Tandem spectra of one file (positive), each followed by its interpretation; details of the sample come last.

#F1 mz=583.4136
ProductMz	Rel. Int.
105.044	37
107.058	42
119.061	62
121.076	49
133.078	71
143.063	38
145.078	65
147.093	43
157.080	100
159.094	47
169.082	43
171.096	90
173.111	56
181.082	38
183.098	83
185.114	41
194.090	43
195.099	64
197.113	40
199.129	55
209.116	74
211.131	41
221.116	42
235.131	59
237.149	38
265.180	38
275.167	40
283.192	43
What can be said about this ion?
Low-mass fragments fit 119.061 C7H7N2+. Formula: undetermined. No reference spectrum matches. tR 8.2 min.

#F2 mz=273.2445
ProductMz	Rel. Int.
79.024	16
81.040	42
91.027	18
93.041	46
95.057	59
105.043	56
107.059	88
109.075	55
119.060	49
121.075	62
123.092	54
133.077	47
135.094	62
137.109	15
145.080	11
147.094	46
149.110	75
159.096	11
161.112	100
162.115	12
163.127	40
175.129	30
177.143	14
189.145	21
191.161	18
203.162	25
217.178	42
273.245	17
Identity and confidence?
Formula: undetermined. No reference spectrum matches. tR 7.4 min.

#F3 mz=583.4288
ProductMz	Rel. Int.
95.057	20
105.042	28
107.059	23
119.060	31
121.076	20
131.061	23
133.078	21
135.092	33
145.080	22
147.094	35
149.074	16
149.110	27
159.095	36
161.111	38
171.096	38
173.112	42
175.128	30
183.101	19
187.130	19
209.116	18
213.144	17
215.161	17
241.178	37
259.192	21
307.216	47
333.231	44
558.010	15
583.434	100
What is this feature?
Low-mass fragments fit 131.061 C8H7N2+, 119.060 C7H7N2+. Formula: undetermined. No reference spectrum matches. tR 8.5 min.

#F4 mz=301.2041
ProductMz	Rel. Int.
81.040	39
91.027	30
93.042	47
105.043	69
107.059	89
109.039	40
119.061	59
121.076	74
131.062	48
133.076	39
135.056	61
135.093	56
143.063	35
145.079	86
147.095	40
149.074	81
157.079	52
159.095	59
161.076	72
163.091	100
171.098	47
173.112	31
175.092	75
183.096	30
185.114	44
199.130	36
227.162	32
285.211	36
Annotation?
Low-mass fragments fit 119.061 C7H7N2+. Formula: undetermined. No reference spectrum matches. tR 7.7 min.

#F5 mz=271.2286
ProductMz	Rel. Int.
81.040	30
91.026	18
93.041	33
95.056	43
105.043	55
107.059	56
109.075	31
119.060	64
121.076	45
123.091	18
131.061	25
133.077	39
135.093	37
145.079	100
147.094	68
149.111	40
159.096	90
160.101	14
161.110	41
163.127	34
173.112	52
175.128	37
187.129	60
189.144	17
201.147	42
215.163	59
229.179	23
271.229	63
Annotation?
Formula: undetermined. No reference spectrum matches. tR 7.6 min.

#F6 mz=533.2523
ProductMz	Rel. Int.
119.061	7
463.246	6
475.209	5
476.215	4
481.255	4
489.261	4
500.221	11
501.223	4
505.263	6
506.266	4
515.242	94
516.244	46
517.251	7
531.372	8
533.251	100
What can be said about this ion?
Mass differences fit H2O to 515.242. Low-mass fragments fit 119.061 C7H7N2+. Formula: undetermined. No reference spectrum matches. tR 7.7 min.

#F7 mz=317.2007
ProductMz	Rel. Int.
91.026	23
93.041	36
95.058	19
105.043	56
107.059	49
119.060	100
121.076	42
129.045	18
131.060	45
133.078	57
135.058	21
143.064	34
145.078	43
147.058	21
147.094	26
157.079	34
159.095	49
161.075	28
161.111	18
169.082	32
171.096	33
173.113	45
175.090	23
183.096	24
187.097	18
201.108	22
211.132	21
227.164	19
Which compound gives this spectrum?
Low-mass fragments fit 131.060 C8H7N2+, 129.045 C8H5N2+, 119.060 C7H7N2+. Formula: undetermined. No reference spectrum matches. tR 7.7 min.

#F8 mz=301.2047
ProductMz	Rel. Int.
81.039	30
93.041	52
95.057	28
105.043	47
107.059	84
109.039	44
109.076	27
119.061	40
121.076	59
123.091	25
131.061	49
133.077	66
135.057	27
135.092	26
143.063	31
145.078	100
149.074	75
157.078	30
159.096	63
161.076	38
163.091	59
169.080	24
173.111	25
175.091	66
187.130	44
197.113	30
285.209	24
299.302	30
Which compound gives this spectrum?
Low-mass fragments fit 123.091 C7H11N2+, 109.076 C6H9N2+. Formula: undetermined. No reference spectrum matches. tR 8.4 min.

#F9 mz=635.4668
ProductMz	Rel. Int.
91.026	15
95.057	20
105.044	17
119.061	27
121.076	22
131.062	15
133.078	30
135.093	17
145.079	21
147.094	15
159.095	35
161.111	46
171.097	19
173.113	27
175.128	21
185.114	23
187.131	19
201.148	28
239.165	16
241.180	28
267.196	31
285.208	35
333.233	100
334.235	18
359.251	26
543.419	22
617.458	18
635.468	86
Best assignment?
Low-mass fragments fit 119.061 C7H7N2+. Formula: undetermined. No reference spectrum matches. tR 8.2 min.

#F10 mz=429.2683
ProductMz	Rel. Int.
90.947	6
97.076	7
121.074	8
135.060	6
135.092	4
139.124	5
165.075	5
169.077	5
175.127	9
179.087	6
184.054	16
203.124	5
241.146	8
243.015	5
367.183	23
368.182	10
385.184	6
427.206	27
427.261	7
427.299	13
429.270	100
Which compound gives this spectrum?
Low-mass fragments fit 135.092 C8H11N2+, 97.076 C5H9N2+. Formula: undetermined. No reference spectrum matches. tR 7.7 min.

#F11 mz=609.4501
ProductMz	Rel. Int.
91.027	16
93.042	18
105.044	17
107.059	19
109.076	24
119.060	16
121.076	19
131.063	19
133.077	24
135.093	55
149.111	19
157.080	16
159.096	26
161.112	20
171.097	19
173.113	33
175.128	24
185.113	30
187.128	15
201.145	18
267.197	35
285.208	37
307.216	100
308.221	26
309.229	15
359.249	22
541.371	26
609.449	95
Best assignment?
Low-mass fragments fit 119.060 C7H7N2+, 109.076 C6H9N2+. Formula: undetermined. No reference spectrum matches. tR 8.0 min.

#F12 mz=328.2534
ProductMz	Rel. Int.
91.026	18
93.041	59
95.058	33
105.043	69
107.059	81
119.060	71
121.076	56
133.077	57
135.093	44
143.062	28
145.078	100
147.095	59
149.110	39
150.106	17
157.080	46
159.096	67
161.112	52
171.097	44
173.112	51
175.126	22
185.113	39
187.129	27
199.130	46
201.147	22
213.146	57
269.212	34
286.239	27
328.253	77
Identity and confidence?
Low-mass fragments fit 119.060 C7H7N2+. Formula: undetermined. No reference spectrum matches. tR 7.3 min.

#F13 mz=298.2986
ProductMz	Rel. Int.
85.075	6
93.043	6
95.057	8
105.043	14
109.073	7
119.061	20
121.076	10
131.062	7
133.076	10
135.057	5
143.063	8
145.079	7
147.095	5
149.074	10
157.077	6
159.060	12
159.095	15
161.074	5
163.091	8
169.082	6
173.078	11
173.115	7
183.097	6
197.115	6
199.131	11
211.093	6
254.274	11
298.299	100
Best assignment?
Formula: undetermined. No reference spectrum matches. tR 8.5 min.

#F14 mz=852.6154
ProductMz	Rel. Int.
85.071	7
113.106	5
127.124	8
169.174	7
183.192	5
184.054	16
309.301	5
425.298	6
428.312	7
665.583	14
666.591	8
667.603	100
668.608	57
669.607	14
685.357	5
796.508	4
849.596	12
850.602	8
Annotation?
Ion formula probably C48H87NO9P+. (p = 0.52). tR 7.9 min.
Fragment ions: m/z 665.583 C38H82O6P+ (loss of C10H5NO3); m/z 667.603 C45H79O3+ (loss of C3H8NO6P); m/z 668.608 C41H83NO3P+ (loss of C7H4O6)

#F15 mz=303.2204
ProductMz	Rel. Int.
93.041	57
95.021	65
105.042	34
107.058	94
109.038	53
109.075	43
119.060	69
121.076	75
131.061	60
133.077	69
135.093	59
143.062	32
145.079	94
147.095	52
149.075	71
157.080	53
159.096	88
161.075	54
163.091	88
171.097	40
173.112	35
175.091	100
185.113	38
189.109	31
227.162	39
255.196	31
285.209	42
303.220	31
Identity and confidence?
Mass differences fit H2O to 285.209. Low-mass fragments fit 131.061 C8H7N2+. Formula: undetermined. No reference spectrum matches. tR 7.4 min.

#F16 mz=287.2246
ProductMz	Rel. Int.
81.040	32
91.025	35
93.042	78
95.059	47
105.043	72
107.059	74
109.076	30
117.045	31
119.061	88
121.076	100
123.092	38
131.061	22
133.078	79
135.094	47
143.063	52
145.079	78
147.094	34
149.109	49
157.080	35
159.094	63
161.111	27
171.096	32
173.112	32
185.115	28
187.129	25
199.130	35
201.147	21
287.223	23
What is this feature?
Low-mass fragments fit 123.092 C7H11N2+, 119.061 C7H7N2+, 117.045 C7H5N2+, 109.076 C6H9N2+. Formula: undetermined. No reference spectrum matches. tR 7.4 min.

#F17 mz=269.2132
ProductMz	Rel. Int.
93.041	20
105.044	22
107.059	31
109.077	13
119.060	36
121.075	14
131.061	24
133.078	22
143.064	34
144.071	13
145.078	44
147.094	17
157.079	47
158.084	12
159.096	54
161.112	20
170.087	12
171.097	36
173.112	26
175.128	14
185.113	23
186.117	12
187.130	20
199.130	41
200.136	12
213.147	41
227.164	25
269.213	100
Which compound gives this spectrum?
Formula: undetermined. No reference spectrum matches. tR 7.5 min.

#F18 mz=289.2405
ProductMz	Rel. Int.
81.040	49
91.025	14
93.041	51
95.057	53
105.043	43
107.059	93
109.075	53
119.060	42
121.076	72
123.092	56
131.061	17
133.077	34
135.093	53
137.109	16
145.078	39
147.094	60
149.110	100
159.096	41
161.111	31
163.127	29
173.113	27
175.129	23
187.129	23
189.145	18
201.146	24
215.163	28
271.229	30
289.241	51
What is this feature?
Mass differences fit H2O to 271.229. Low-mass fragments fit 123.092 C7H11N2+. Formula: undetermined. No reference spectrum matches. tR 7.6 min.

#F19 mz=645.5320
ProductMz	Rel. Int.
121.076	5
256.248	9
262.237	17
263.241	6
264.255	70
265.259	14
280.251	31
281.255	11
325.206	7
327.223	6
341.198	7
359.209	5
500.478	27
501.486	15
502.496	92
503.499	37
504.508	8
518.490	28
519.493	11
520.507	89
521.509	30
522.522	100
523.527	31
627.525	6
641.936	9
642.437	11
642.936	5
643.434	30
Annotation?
Tentative formulas, best first: C38H69N4O4+ 0.18. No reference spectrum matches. tR 7.9 min.

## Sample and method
Sample origin: Sarcophyton trocheliophorum
MS platform: maXis
Preparation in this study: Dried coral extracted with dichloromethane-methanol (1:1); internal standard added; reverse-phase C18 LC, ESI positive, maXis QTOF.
Latitude and longitude as deposited: 7.08 N, 134.26 E
Method: C18 reverse phase, ESI positive, maXis
Material: soft coral tissue, dried
Extract: dichloromethane-methanol (1:1)
Dataset: Sarcophyton coral samples from Palau
Keywords: coral
Repository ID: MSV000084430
